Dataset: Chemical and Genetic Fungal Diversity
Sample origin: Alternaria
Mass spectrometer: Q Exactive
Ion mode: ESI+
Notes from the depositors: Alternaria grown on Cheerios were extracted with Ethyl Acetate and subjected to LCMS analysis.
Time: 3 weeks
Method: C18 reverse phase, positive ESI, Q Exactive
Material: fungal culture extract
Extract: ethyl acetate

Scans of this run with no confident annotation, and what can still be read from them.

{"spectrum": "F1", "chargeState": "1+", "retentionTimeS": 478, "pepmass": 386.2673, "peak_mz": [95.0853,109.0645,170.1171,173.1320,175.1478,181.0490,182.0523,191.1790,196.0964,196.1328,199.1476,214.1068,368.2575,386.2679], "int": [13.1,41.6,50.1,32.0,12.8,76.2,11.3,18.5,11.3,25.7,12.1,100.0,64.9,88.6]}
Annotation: Likely formula C24H35NO3 ([M+H]+, ion C24H36NO3+).
Annotated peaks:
- 386.2679 precursor
- 368.2575 C24H34NO2+ (H2O lost)
- 199.1476 C15H19+
- 196.1328 C11H18NO2+
- 196.0964 C10H14NO3+
- 191.1790 C14H23+
- 175.1478 C13H19+
- 173.1320 C13H17+
- 170.1171 C9H16NO2+
- 109.0645 C7H9O+
- 95.0853 C7H11+

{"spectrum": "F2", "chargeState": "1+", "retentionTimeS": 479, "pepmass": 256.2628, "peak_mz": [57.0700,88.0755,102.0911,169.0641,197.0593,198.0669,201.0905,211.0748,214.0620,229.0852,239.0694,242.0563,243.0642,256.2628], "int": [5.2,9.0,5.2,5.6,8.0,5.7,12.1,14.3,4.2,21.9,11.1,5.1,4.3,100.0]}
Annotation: Tentative composition C16H34NO+.

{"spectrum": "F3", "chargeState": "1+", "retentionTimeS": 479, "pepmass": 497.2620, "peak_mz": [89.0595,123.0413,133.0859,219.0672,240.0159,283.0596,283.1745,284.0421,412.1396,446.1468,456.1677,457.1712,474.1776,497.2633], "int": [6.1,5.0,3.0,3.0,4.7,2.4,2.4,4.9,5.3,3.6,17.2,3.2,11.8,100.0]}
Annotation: Fragments with one fitting formula: 133.0859 C6H13O3+, 89.0595 C4H9O2+. Commonly read as 133.0859 (polyethylene glycol unit), 89.0595 (polyethylene glycol unit), though other structures fit. Formula: undetermined. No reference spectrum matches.
